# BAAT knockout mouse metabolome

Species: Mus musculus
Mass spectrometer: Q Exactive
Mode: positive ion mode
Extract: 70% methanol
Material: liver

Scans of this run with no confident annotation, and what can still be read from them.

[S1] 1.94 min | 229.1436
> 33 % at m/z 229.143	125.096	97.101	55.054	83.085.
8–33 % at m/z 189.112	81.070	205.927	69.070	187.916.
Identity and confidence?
Neutral losses: C5H8O4 to 97.101, C6H10O4 to 83.085. Small ions: 125.096 C8H13O+, 97.101 C7H13+, 83.085 C6H11+, 81.070 C6H9+, 69.070 C5H9+, 55.054 C4H7+.

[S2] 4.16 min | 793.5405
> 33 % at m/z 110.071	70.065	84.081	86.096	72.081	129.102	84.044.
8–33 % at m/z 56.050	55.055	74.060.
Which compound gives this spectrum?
Small ions: 110.071 C5H8N3+, 86.096 C5H12N+, 84.081 C5H10N+, 84.044 C4H6NO+, 74.060 C3H8NO+, 72.081 C4H10N+, 70.065 C4H8N+, 56.050 C3H6N+, 55.055 C4H7+.

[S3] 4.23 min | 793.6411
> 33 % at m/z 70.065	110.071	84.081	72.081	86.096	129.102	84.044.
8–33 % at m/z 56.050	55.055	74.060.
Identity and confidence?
Small ions: 110.071 C5H8N3+, 86.096 C5H12N+, 84.081 C5H10N+, 84.044 C4H6NO+, 74.060 C3H8NO+, 72.081 C4H10N+, 70.065 C4H8N+, 56.050 C3H6N+, 55.055 C4H7+.

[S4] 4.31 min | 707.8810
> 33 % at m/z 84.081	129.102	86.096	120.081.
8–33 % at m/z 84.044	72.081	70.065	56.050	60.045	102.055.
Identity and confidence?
Small ions: 102.055 C4H8NO2+, 86.096 C5H12N+, 84.081 C5H10N+, 84.044 C4H6NO+, 72.081 C4H10N+, 70.065 C4H8N+, 60.045 C2H6NO+, 56.050 C3H6N+.

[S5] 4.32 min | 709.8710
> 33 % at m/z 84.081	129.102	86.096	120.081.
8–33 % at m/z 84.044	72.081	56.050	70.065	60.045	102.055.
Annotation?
Small ions: 102.055 C4H8NO2+, 86.096 C5H12N+, 84.081 C5H10N+, 84.044 C4H6NO+, 72.081 C4H10N+, 70.065 C4H8N+, 60.045 C2H6NO+, 56.050 C3H6N+.

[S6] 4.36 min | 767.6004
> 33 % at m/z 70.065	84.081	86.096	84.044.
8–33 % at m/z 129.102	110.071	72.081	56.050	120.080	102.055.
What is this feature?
Small ions: 110.071 C5H8N3+, 102.055 C4H8NO2+, 86.096 C5H12N+, 84.081 C5H10N+, 84.044 C4H6NO+, 72.081 C4H10N+, 70.065 C4H8N+, 56.050 C3H6N+.

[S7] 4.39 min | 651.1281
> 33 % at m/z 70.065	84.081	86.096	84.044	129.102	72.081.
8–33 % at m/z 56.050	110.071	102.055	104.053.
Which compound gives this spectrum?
Small ions: 110.071 C5H8N3+, 102.055 C4H8NO2+, 86.096 C5H12N+, 84.081 C5H10N+, 84.044 C4H6NO+, 72.081 C4H10N+, 70.065 C4H8N+, 56.050 C3H6N+.

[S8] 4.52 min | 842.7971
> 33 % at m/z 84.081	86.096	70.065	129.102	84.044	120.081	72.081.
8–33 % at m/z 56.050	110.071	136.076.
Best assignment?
Small ions: 110.071 C5H8N3+, 86.096 C5H12N+, 84.081 C5H10N+, 84.044 C4H6NO+, 72.081 C4H10N+, 70.065 C4H8N+, 56.050 C3H6N+.

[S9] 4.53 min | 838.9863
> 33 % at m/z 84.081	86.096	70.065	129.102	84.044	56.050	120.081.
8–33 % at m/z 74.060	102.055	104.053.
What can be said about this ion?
Small ions: 102.055 C4H8NO2+, 86.096 C5H12N+, 84.081 C5H10N+, 84.044 C4H6NO+, 74.060 C3H8NO+, 70.065 C4H8N+, 56.050 C3H6N+.

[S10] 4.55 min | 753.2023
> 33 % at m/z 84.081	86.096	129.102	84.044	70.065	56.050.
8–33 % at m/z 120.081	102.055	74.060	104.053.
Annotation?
Small ions: 102.055 C4H8NO2+, 86.096 C5H12N+, 84.081 C5H10N+, 84.044 C4H6NO+, 74.060 C3H8NO+, 70.065 C4H8N+, 56.050 C3H6N+.

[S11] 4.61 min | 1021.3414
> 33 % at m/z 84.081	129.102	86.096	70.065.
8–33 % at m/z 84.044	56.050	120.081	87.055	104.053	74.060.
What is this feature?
Small ions: 87.055 C3H7N2O+, 86.096 C5H12N+, 84.081 C5H10N+, 84.044 C4H6NO+, 74.060 C3H8NO+, 70.065 C4H8N+, 56.050 C3H6N+.

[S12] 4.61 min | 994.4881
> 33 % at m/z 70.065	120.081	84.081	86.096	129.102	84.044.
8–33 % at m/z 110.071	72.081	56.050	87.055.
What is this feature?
Small ions: 110.071 C5H8N3+, 87.055 C3H7N2O+, 86.096 C5H12N+, 84.081 C5H10N+, 84.044 C4H6NO+, 72.081 C4H10N+, 70.065 C4H8N+, 56.050 C3H6N+.

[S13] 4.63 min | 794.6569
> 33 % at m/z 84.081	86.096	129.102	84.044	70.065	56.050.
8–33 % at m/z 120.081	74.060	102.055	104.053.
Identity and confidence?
Small ions: 102.055 C4H8NO2+, 86.096 C5H12N+, 84.081 C5H10N+, 84.044 C4H6NO+, 74.060 C3H8NO+, 70.065 C4H8N+, 56.050 C3H6N+.

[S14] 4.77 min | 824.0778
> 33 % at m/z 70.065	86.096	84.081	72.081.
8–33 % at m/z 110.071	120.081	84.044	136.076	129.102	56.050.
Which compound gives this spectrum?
Small ions: 110.071 C5H8N3+, 86.096 C5H12N+, 84.081 C5H10N+, 84.044 C4H6NO+, 72.081 C4H10N+, 70.065 C4H8N+, 56.050 C3H6N+.

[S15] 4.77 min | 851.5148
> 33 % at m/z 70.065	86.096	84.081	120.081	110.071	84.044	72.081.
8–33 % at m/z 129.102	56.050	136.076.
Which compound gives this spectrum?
Small ions: 110.071 C5H8N3+, 86.096 C5H12N+, 84.081 C5H10N+, 84.044 C4H6NO+, 72.081 C4H10N+, 70.065 C4H8N+, 56.050 C3H6N+.
